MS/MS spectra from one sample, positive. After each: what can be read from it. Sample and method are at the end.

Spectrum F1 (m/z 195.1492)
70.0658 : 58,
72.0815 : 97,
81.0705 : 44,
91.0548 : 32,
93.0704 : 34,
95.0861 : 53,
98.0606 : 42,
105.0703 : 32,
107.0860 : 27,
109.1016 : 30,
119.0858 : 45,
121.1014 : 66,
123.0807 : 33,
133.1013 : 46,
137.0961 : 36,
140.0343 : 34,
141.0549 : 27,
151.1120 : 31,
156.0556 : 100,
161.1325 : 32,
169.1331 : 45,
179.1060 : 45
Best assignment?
Ion formula probably C11H19N2O+. This ion alone may not settle the call. Observed at 560 s.

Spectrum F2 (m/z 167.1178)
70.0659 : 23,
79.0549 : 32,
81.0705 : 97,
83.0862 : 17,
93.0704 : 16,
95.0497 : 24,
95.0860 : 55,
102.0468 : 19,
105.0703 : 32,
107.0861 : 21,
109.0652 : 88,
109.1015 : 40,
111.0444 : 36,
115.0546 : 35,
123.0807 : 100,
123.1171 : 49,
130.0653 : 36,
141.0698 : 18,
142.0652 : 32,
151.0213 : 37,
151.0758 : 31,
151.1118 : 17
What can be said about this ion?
Peaks explained: 123.0807 C8H11O+, 109.0652 C7H9O+, 81.0705 C6H9+. Ion formula probably C9H15N2O+. Observed at 561 s.

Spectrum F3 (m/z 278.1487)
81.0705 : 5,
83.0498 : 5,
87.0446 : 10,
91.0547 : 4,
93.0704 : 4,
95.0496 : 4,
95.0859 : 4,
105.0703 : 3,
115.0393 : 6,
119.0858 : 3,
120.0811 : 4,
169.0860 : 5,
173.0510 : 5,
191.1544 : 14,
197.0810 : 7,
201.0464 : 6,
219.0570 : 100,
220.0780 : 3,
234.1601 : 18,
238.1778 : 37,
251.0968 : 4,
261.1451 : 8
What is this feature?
Losses from the precursor: CO2 to 234.1601. Fragments with one fitting formula: 115.0393 C5H7O3+, 87.0446 C4H7O2+, 81.0705 C6H9+. Observed at 561 s.

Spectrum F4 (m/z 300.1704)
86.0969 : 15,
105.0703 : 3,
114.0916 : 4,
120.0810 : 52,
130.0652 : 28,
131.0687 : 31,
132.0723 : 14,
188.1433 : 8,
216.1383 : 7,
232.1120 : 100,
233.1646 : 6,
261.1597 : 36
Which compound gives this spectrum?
Candidate ion formulas, none certain: C17H22N3O2+ (88% of fragment height). Top candidate: [M+H]+ of C17H21N3O2. Assuming C17H22N3O2+: assigned ions: 261.1597 C15H21N2O2+, 120.0810 C8H10N+. Observed at 563 s.

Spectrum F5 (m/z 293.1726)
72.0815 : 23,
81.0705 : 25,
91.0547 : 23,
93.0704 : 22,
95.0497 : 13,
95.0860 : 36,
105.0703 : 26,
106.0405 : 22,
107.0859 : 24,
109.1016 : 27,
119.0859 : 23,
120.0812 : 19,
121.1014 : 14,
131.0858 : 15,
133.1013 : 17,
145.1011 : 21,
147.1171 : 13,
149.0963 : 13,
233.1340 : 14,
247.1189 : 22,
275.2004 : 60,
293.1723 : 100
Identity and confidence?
Fragments with one fitting formula: 109.1016 C8H13+, 95.0860 C7H11+, 81.0705 C6H9+. Observed at 565 s.

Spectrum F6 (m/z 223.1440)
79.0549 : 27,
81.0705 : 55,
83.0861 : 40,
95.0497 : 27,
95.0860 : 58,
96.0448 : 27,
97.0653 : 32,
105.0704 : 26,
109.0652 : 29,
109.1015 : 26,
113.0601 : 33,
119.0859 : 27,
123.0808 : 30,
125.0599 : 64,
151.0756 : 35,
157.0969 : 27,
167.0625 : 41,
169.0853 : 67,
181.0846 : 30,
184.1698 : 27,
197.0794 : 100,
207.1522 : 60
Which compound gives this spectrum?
The ion is C12H19N2O2+. A better scan would help confirm this. Observed at 565 s.

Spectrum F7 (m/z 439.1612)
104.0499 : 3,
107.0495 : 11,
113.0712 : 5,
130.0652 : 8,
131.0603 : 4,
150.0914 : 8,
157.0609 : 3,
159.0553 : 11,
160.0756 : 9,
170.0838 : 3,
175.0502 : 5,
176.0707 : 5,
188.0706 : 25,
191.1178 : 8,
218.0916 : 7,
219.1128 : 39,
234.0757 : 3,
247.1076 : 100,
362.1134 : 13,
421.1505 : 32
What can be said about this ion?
Losses from the precursor: H2O to 421.1505. Main product ions: 421.1505 C22H21N4O5+, 247.1076 C13H15N2O3+, 219.1128 C12H15N2O2+. [M+H]+ of C22H22N4O6; a weak lead is O-thaxtomin A, CN1C(=O)C(O)(Cc2ccccc2O)N(C)C(=O)C1Cc1c[nH]c2cccc([N+](=O)[O-])c12 or something close to it. Observed at 567 s.

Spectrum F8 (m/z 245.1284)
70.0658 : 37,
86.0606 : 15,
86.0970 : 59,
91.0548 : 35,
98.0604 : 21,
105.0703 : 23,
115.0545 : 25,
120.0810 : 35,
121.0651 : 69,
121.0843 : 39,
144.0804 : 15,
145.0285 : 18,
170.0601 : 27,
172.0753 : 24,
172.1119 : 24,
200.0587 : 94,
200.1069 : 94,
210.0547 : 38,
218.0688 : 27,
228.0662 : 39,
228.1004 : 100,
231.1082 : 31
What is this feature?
Losses from the precursor: CH3NO to 200.1069. Fragment formulas: 200.1069 C13H14NO+, 121.0651 C8H9O+, 86.0970 C5H12N+. Ion formula probably C14H17N2O2+. Observed at 568 s.

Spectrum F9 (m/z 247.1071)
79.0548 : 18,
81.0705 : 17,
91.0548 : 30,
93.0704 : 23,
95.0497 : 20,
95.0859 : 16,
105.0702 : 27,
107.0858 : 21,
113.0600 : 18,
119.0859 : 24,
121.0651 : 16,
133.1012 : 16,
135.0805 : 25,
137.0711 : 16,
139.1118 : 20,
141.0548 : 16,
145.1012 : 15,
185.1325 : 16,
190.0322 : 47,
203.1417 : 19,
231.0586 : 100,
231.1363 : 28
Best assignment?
Ion C13H15N2O3+, likely [M+H]+ of C13H14N2O3; structure open. A better scan would help confirm this. Observed at 568 s.

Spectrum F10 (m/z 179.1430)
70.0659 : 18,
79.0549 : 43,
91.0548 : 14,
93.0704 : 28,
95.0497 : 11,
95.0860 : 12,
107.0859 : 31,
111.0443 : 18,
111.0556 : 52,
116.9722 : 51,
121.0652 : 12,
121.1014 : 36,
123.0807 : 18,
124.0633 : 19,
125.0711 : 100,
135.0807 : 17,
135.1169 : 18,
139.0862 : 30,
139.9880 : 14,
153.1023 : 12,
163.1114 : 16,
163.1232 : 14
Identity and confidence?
Losses from the precursor: C4H8 to 123.0807. Fragments with one fitting formula: 121.1014 C9H13+, 107.0859 C8H11+, 79.0549 C6H7+. Observed at 570 s.

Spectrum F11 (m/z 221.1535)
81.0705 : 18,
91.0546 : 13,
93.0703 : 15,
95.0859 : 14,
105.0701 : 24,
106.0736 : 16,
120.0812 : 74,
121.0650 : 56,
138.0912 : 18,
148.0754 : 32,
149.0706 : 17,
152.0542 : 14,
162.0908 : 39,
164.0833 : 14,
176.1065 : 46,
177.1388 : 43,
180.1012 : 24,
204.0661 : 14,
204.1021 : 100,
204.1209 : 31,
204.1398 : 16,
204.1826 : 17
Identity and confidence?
Fragments with one fitting formula: 121.0650 C8H9O+, 105.0701 C8H9+, 81.0705 C6H9+. Observed at 571 s.

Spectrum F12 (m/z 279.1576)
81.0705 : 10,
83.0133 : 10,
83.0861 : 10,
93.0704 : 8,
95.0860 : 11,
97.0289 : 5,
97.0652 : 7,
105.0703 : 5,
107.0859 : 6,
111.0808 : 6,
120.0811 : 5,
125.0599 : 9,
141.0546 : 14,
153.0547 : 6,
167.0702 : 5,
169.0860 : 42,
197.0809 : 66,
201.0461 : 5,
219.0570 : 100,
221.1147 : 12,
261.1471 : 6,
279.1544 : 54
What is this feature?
Fragments: 197.0809 C10H13O4+, 169.0860 C9H13O3+. Ion C16H23O4+, likely [M+H]+ of C16H22O4; structure open. Observed at 571 s.

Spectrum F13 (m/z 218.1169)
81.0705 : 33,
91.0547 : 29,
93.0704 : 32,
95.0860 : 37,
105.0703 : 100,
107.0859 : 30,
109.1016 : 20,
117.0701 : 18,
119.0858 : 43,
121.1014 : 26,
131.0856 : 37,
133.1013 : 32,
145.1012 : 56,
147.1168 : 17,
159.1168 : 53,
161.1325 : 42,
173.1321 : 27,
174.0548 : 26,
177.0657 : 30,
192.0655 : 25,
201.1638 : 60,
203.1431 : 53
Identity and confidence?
Peaks explained: 159.1168 C12H15+, 145.1012 C11H13+, 119.0858 C9H11+, 105.0703 C8H9+. Ion formula probably C13H16NO2+. Observed at 572 s.

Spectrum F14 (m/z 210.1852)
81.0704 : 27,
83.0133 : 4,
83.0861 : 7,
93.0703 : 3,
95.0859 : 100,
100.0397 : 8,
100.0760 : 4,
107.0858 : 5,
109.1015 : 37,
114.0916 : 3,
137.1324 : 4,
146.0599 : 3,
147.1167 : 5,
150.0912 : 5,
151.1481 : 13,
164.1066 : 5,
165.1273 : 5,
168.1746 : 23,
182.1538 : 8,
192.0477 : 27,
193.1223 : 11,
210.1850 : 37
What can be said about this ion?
Losses from the precursor: C2H2O to 168.1746. Main product ions: 109.1015 C8H13+, 95.0859 C7H11+, 81.0704 C6H9+. Ion C13H24NO+, likely [M+H]+ of C13H23NO; structure open. Observed at 572 s.
Ranked candidates for C13H23NO [M+H]+: N-[(2E,4E)-undeca-2,4-dienyl]acetamide, CCCCCCC=CC=CCNC(C)=O 0.47 | something else 0.53

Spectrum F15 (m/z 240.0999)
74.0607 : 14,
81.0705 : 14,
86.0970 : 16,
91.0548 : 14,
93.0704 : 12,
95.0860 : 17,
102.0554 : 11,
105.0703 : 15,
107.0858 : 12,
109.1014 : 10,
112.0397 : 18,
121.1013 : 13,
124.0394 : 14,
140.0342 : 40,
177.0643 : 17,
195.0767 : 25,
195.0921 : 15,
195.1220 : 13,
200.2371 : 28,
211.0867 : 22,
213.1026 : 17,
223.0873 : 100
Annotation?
Ion formula probably C13H15NNaO2+. This ion alone may not settle the call. Some main peaks are unassigned, so the spectrum may be mixed. Observed at 573 s.

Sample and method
Mass spectrometer: Q Exactive
Run details: extract: methanol; medium: MYM; run type: medium control
Data set: Comparative genomics metabolomics analysis of Streptomyces species
